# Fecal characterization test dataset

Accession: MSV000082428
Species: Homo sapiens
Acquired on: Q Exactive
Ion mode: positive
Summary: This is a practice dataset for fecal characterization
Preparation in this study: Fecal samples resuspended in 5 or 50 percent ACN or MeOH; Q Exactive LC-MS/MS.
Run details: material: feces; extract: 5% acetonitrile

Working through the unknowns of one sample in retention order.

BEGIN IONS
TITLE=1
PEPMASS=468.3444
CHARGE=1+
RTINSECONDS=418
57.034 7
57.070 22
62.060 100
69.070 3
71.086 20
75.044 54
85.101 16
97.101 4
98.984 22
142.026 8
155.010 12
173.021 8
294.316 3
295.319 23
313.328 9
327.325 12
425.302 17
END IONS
Likely the lipid LPE O-18:0 (C23H50NO6P, [M+H]+). Estimated probability 0.70.
Peak formulas, by exact mass: 57.034 C3H5O+; 57.070 C4H9+; 62.060 C2H8NO+; 71.086 C5H11+; 75.044 C3H7O2+; 85.101 C6H13+; 98.984 H4O4P+; 142.026 C2H9NO4P+; 155.010 C3H8O5P+; 173.021 C3H10O6P+; 327.325 C21H43O2+; 425.302 C21H46O6P+

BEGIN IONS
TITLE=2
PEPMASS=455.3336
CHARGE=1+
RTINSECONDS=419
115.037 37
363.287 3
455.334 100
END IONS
C24H48NaO6+; most likely C24H48O6 as [M+Na]+. No structure assigned. Estimated probability 1.00.
Peak formulas, by exact mass: 115.037 C3H8NaO3+; 363.287 C21H40NaO3+; 455.334 precursor

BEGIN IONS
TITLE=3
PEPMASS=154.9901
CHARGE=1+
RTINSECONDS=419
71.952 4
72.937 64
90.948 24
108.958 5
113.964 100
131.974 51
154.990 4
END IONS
Reads as inorganic or metal-containing ion. Estimated probability 0.80.

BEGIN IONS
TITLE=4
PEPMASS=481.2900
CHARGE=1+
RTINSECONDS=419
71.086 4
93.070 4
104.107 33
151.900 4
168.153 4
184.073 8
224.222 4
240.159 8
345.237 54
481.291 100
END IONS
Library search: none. No confident formula. Small ions: 104.107 C5H14NO+, 93.070 C7H9+, 71.086 C5H11+. Possible markers: 104.107 (choline).

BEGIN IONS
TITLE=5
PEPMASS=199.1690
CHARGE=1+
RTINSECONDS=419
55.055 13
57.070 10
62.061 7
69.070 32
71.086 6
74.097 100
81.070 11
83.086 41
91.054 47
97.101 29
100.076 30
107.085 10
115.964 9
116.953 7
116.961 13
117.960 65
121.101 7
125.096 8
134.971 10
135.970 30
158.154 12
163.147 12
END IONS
C12H23O2+; most likely C12H22O2 as [M+H]+. No structure assigned. Some main peaks are unassigned, so the spectrum may be mixed.

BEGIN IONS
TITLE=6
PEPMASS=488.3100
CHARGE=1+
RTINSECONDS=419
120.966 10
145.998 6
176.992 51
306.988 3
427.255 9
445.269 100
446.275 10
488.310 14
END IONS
Likely the lipid LPE O-18:1 (C23H48NO6P, [M+Na]+). Estimated probability 0.72.
Peak formulas, by exact mass: 145.998 C2H6NNaO3P+; 176.992 C3H7NaO5P+; 445.269 C21H43NaO6P+; 488.310 precursor

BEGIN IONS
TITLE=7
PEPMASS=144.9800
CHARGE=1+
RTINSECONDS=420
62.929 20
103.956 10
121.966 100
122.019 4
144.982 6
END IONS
Reads as inorganic or metal-containing ion. A better scan would help confirm this. Estimated probability 0.78.

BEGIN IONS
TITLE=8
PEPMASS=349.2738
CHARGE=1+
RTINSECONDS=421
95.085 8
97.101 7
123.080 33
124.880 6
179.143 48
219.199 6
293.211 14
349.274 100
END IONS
Tentatively 12,15-Epoxy-13,14-dimethyleicosa-10,12,14-trienoic acid, CCCCCc1oc(C=CCCCCCCCCC(=O)O)c(C)c1C or a related isomer (C22H36O3, [M+H]+). Estimated probability 0.50.
Ranked candidates for C22H36O3 [M+H]+: 12,15-Epoxy-13,14-dimethyleicosa-10,12,14-trienoic acid, CCCCCc1oc(C=CCCCCCCCCC(=O)O)c(C)c1C (0.28); other (0.72)
Peak formulas, by exact mass: 95.085 C7H11+; 97.101 C7H13+; 123.080 C8H11O+; 179.143 C12H19O+; 293.211 C18H29O3+; 349.274 precursor

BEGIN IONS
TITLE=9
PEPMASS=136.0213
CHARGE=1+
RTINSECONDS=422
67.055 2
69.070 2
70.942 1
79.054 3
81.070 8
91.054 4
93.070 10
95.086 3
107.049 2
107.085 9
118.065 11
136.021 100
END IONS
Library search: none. No confident formula.

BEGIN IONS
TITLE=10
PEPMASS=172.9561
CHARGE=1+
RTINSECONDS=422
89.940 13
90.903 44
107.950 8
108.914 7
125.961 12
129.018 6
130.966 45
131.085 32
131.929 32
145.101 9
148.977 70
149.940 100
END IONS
Reads as inorganic or metal-containing ion. Estimated probability 0.80.

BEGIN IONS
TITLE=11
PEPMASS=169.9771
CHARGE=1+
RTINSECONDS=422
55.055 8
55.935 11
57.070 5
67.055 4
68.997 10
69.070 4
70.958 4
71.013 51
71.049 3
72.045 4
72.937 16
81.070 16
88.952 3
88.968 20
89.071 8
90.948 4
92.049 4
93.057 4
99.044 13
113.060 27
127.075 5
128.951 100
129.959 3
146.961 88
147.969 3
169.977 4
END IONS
Reads as iron adduct ion (FeC4H6N2O2+). Estimated probability 0.84.

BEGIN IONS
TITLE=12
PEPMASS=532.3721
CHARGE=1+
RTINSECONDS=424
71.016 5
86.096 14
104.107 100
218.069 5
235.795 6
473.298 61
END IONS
Likely the lipid LPC O-18:0 (C26H56NO6P, [M+Na]+). Estimated probability 0.83.
Peak formulas, by exact mass: 86.096 C5H12N+; 104.107 C5H14NO+; 473.298 C23H47NaO6P+

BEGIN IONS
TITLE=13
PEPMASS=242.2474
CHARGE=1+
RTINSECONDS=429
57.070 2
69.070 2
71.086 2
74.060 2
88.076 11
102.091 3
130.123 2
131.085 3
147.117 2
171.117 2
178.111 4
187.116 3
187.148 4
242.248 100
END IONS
C15H32NO+; most likely C15H31NO as [M+H]+. No structure assigned. Estimated probability 0.87.
Ranked candidates for C15H31NO [M+H]+: Pentadecanamide, CCCCCCCCCCCCCCC(N)=O (0.37); 4-undecylmorpholine, CCCCCCCCCCCN1CCOCC1 (0.05); other (0.58)
Peak formulas, by exact mass: 57.070 C4H9+; 69.070 C5H9+; 71.086 C5H11+; 74.060 C3H8NO+; 88.076 C4H10NO+; 102.091 C5H12NO+; 130.123 C7H16NO+; 242.248 precursor

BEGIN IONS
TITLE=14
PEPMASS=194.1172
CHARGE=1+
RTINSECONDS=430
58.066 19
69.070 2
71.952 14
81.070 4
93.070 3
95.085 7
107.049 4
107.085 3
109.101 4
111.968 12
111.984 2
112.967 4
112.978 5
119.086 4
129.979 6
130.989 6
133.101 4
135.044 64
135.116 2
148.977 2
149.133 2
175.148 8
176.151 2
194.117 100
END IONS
C11H16NO2+; most likely C11H16NO2 as [M]+. No structure assigned. Estimated probability 0.78.
Ranked candidates for C11H16NO2 [M]+: (4-carboxyphenyl)methyl-trimethylazanium, C[N+](C)(C)Cc1ccc(C(=O)O)cc1 (0.48); (3-carboxyphenyl)methyl-trimethylazanium, C[N+](C)(C)Cc1cccc(C(=O)O)c1 (0.03); other (0.49)
Peak formulas, by exact mass: 58.066 C3H8N+; 81.070 C6H9+; 93.070 C7H9+; 95.085 C7H11+; 107.049 C7H7O+; 107.085 C8H11+; 109.101 C8H13+; 119.086 C9H11+; 133.101 C10H13+; 135.044 C8H7O2+; 194.117 precursor

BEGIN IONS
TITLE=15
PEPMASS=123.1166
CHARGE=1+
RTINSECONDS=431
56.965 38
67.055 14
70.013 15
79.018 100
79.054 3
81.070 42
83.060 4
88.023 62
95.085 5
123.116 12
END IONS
Ion formula probably C9H15+. Some main peaks are unassigned, so the spectrum may be mixed.
